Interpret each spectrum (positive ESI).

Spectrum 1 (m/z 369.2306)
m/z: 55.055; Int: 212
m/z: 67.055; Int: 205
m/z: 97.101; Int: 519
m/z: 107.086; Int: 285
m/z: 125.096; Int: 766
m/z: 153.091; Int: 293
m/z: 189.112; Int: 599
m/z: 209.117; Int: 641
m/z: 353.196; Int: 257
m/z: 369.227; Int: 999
Fragments with one fitting formula: 107.086 C8H11+, 97.101 C7H13+, 67.055 C5H7+, 55.055 C4H7+. Retention time: 179 s.

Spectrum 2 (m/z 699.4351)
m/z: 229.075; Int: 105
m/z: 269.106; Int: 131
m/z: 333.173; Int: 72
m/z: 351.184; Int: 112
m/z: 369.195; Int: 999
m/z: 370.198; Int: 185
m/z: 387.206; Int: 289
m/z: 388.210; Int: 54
Tentative composition C37H63O12+. This scan alone may not settle the call. Much of the strong signal is not assigned to this ion. Retention time: 179 s.

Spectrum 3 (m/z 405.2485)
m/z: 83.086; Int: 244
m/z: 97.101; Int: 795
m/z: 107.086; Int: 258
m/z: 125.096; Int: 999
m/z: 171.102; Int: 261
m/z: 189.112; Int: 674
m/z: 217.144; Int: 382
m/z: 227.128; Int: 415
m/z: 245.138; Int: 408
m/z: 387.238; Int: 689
Tentative composition C20H37O8+. Retention time: 179 s.
Assigned peaks: 387.238 = C20H35O7+ | 245.138 = C12H21O5+ | 227.128 = C12H19O4+ | 217.144 = C11H21O4+ | 189.112 = C9H17O4+ | 171.102 = C9H15O3+ | 125.096 = C8H13O+ | 107.086 = C8H11+ | 97.101 = C7H13+ | 83.086 = C6H11+

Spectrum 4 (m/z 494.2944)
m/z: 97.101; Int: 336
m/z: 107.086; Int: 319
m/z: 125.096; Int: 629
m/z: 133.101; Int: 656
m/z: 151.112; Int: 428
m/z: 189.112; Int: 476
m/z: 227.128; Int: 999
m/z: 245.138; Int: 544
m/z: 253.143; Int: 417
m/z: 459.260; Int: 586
Tentative composition C23H44NO10+. Retention time: 179 s.
Assigned peaks: 459.260 = C23H39O9+ | 253.143 = C14H21O4+ | 245.138 = C12H21O5+ | 227.128 = C12H19O4+ | 189.112 = C9H17O4+ | 151.112 = C10H15O+ | 133.101 = C10H13+ | 125.096 = C8H13O+ | 107.086 = C8H11+ | 97.101 = C7H13+

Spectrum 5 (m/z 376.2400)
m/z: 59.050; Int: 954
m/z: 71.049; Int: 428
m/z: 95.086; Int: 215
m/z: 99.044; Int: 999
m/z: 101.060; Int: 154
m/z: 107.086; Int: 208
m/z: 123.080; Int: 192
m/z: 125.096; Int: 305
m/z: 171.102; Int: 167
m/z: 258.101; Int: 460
Fragments with one fitting formula: 107.086 C8H11+, 95.086 C7H11+, 71.049 C4H7O+, 59.050 C3H7O+. Retention time: 180 s.

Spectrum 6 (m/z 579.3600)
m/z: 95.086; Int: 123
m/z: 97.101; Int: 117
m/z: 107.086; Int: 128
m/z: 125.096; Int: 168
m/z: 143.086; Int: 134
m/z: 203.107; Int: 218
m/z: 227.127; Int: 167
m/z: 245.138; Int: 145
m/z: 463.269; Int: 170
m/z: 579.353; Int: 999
Fragments with one fitting formula: 143.086 C11H11+, 107.086 C8H11+, 97.101 C7H13+, 95.086 C7H11+. Retention time: 180 s.

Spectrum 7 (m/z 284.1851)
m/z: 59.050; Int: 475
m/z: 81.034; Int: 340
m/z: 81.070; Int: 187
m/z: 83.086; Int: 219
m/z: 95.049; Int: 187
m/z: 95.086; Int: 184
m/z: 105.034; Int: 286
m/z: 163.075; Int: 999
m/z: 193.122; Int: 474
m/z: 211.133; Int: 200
C15H26NO4+; most likely C15H22O4 as [M+NH4]+. No structure assigned. (p = 0.75). Retention time: 180 s.
Assigned peaks: 211.133 = C12H19O3+ | 193.122 = C12H17O2+ | 105.034 = C7H5O+ | 95.086 = C7H11+ | 95.049 = C6H7O+ | 83.086 = C6H11+ | 81.070 = C6H9+ | 81.034 = C5H5O+ | 59.050 = C3H7O+

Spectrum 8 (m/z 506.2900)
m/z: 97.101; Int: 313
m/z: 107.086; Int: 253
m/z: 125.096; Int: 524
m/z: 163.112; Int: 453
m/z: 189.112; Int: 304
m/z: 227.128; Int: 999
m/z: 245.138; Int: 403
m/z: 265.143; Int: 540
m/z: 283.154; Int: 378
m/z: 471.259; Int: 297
Tentative composition C26H45NNaO5S+. Another ion of the same compound would help confirm this. (p = 0.52). Retention time: 180 s.
Assigned peaks: 283.154 = C15H23O5+ | 245.138 = C12H21O5+ | 227.128 = C12H19O4+ | 189.112 = C9H17O4+ | 163.112 = C11H15O+ | 125.096 = C8H13O+ | 107.086 = C8H11+ | 97.101 = C7H13+

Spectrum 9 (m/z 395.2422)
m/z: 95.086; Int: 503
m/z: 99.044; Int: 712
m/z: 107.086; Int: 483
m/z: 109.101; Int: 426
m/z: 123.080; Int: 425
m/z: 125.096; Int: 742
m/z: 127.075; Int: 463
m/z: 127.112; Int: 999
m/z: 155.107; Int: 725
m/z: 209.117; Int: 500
Tentative composition C22H35O6+. (p = 0.67). Retention time: 180 s.
Assigned peaks: 209.117 = C12H17O3+ | 155.107 = C9H15O2+ | 127.112 = C8H15O+ | 127.075 = C7H11O2+ | 125.096 = C8H13O+ | 123.080 = C8H11O+ | 109.101 = C8H13+ | 107.086 = C8H11+ | 99.044 = C5H7O2+ | 95.086 = C7H11+

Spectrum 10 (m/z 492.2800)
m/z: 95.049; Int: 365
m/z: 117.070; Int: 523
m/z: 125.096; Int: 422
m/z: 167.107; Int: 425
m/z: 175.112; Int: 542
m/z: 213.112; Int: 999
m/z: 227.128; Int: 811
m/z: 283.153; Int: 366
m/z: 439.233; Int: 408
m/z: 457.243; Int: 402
Tentative composition C23H42NO10+. (p = 0.81). Retention time: 181 s.
Assigned peaks: 457.243 = C23H37O9+ | 439.233 = C23H35O8+ | 283.153 = C15H23O5+ | 227.128 = C12H19O4+ | 213.112 = C11H17O4+ | 175.112 = C12H15O+ | 167.107 = C10H15O2+ | 125.096 = C8H13O+ | 117.070 = C9H9+ | 95.049 = C6H7O+

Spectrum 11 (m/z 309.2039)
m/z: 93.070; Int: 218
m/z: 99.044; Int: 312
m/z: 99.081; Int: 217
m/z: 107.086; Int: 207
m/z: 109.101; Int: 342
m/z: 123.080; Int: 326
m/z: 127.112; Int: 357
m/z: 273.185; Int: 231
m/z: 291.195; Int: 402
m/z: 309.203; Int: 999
Formula candidates: C16H30NaO4+, score 0.14. Mass differences fit H2O to 291.195. Fragments with one fitting formula: 109.101 C8H13+, 107.086 C8H11+, 93.070 C7H9+. Retention time: 182 s.

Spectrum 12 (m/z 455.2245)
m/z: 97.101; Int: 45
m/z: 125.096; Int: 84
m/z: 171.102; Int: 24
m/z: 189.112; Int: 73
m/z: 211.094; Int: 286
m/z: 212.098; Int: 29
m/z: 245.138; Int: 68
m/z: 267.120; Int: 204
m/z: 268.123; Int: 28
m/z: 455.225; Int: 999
Tentative composition C21H36NaO9+. Retention time: 182 s.
Assigned peaks: 455.225 = C21H36NaO9+ precursor | 267.120 = C12H20NaO5+ | 245.138 = C12H21O5+ | 211.094 = C9H16NaO4+ | 189.112 = C9H17O4+ | 171.102 = C9H15O3+ | 125.096 = C8H13O+ | 97.101 = C7H13+

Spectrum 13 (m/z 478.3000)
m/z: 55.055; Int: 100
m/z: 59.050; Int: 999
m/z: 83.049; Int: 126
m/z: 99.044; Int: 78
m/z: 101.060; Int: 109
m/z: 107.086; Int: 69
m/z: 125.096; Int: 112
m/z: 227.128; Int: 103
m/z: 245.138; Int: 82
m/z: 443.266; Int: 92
C23H44NO9+; most likely C23H40O9 as [M+NH4]+. No structure assigned. (p = 0.87). Retention time: 183 s.
Assigned peaks: 443.266 = C23H39O8+ | 245.138 = C12H21O5+ | 227.128 = C12H19O4+ | 125.096 = C8H13O+ | 107.086 = C8H11+ | 101.060 = C5H9O2+ | 99.044 = C5H7O2+ | 83.049 = C5H7O+ | 59.050 = C3H7O+ | 55.055 = C4H7+

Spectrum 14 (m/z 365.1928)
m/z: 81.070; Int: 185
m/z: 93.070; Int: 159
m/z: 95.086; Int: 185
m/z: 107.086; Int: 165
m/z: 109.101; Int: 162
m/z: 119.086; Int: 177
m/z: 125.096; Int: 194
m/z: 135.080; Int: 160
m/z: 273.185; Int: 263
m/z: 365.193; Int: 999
C18H30NaO6+; most likely C18H30O6 as [M+Na]+. No structure assigned. This scan alone may not settle the call. (p = 0.88). Retention time: 184 s.
Assigned peaks: 365.193 = C18H30NaO6+ precursor | 273.185 = C18H25O2+ | 135.080 = C9H11O+ | 125.096 = C8H13O+ | 119.086 = C9H11+ | 109.101 = C8H13+ | 107.086 = C8H11+ | 95.086 = C7H11+ | 93.070 = C7H9+ | 81.070 = C6H9+

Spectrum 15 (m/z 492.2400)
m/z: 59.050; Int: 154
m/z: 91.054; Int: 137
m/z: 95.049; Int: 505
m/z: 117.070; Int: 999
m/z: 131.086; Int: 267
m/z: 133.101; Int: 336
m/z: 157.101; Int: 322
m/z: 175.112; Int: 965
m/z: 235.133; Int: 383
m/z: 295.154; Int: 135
Fragments with one fitting formula: 157.101 C12H13+, 133.101 C10H13+, 131.086 C10H11+, 117.070 C9H9+, 91.054 C7H7+, 59.050 C3H7O+. Retention time: 185 s.

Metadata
Organism: Homo sapiens
Mass spectrometer: Q Exactive
Extract: ethanol-water (9:1)
Time: day 2
Method: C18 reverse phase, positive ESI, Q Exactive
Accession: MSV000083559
